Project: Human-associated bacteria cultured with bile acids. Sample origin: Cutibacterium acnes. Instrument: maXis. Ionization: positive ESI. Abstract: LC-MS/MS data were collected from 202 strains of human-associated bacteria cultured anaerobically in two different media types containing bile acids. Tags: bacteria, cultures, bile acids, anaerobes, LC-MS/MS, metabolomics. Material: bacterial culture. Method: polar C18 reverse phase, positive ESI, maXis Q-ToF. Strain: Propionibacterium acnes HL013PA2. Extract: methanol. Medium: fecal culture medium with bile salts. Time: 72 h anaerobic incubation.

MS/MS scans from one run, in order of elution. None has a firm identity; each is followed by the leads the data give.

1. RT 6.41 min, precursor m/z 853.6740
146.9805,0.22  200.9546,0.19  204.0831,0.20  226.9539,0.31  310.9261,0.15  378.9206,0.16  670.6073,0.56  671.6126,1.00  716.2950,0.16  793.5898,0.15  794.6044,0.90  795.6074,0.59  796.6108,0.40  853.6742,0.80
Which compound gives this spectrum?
Ion formula probably C47H95N2NaO7P+. (p = 0.58).
Annotated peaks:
853.6742 = C47H95N2NaO7P+ (precursor)
794.6044 = C44H86NNaO7P+ (C3H9N lost)

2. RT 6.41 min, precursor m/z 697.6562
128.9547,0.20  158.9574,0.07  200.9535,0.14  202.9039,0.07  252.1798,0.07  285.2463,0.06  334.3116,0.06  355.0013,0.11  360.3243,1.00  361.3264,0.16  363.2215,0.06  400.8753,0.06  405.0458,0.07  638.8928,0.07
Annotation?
Ion formula probably C44H86N2NaO2+. A better scan would help confirm this. (p = 0.88).
Annotated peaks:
334.3116 = C22H40NO+

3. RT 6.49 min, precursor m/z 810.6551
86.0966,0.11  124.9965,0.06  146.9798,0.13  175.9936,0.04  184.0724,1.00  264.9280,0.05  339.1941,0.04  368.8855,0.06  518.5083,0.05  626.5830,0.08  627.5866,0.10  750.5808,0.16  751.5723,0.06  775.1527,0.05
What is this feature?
Tentatively the lipid SM 42:4;O2 (C47H89N2O6P, [M+H]+). The selected precursor is its M+1 isotope peak. (p = 0.66)

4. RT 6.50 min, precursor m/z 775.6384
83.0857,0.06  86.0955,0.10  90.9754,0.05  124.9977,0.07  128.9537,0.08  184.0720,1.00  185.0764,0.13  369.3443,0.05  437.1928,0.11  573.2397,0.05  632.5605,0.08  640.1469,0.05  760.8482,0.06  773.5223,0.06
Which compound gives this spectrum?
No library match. Formula: undetermined. By mass alone: 86.0955 C5H12N+, 83.0857 C6H11+.

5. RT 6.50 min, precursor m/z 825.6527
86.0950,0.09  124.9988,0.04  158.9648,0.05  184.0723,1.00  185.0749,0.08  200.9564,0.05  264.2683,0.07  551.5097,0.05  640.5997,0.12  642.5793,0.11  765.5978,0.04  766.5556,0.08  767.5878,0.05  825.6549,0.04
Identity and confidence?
Ion formula probably C47H90N2O7P+. A better scan would help confirm this. (p = 0.73).
Annotated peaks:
825.6549 = C47H90N2O7P+ (precursor)
264.2683 = C18H34N+
184.0723 = C5H15NO4P+
124.9988 = C4HN2O3+

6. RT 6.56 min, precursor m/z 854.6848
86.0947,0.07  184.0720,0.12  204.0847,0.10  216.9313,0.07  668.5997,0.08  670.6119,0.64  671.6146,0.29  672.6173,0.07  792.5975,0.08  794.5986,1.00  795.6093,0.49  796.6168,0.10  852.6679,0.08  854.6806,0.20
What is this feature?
Tentatively the lipid SM 42:1;O3 (C47H95N2O7P, [M+Na]+). The selected precursor is its M+1 isotope peak. (p = 0.68)

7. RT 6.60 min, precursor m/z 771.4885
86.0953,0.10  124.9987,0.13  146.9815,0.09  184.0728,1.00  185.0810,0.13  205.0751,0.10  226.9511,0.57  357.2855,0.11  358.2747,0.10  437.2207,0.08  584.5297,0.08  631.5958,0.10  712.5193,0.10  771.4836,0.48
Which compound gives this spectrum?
Tentatively the lipid PS 34:5 (C40H68NO10P, [M+NH4]+). A better scan would help confirm this. (p = 0.62).
Annotated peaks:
771.4836 = C40H72N2O10P+ (precursor)
437.2207 = C22H34N2O5P+
358.2747 = C23H36NO2+
205.0751 = C14H9N2+
185.0810 = C9H13O4+
184.0728 = C5H15NO4P+
124.9987 = C4HN2O3+

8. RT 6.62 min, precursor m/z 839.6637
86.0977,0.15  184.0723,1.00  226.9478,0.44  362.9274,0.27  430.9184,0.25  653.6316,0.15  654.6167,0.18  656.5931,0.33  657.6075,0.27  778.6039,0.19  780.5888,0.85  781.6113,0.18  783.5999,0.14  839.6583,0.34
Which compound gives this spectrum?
Ion formula probably C46H93N2NaO7P+. (p = 0.61).
Annotated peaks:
839.6583 = C46H93N2NaO7P+ (precursor)
783.5999 = C42H85N2NaO7P+ (C4H8 lost)
781.6113 = C44H87NaO7P+ (C2H6N2 lost)
780.5888 = C43H84NNaO7P+ (C3H9N lost)
778.6039 = C44H86NNaO6P+ (C2H7NO lost)

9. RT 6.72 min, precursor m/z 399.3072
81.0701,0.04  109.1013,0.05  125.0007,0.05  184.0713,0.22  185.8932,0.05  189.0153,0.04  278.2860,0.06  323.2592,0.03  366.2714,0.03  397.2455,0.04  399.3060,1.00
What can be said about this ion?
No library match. Formula: undetermined. By mass alone: 109.1013 C8H13+, 81.0701 C6H9+.

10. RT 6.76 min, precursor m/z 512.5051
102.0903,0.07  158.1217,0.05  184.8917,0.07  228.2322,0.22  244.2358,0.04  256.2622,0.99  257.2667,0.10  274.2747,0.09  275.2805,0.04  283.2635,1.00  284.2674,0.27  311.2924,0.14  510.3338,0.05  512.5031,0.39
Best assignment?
Ion formula C32H66NO3+; adduct and structure open. A better scan would help confirm this. (p = 0.96).
Annotated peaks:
512.5031 = C32H66NO3+ (precursor)
283.2635 = C18H35O2+
274.2747 = C16H36NO2+
256.2622 = C16H34NO+
228.2322 = C14H30NO+

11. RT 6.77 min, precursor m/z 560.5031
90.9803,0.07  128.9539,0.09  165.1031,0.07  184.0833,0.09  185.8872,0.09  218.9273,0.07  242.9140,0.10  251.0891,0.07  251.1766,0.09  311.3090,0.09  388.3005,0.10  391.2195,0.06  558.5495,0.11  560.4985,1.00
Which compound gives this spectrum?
Ion formula C34H67NNaO3+; adduct and structure open. This ion alone may not settle the call.

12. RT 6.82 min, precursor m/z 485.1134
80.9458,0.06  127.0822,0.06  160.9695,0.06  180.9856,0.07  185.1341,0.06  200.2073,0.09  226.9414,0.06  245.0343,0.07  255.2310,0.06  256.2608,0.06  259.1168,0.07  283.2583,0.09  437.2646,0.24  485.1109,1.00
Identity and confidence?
Ion formula probably C23H21F3N2NaO3S+. This ion alone may not settle the call.

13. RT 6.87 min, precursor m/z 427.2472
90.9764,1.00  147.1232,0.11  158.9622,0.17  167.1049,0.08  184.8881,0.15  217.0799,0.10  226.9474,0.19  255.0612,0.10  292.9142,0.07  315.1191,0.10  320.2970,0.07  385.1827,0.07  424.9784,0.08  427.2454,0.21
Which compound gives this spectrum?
Ion formula probably C24H36NaO5+. A better scan would help confirm this. Some main peaks are unassigned, so the spectrum may be mixed.

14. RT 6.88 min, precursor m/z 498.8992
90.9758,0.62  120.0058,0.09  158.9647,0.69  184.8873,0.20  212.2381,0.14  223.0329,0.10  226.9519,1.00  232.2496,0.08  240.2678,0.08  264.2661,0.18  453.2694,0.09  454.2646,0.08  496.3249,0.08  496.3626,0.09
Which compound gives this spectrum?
Reads as inorganic or metal-containing ion. (p = 0.80)

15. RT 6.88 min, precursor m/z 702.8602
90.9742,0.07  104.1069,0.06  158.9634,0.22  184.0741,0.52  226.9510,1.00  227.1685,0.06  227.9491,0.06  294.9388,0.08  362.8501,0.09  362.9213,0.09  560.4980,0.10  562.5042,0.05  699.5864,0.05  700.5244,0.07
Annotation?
Likely salt cluster ion: C7H14O21P2Na9+. A better scan would help confirm this. (p = 0.79)
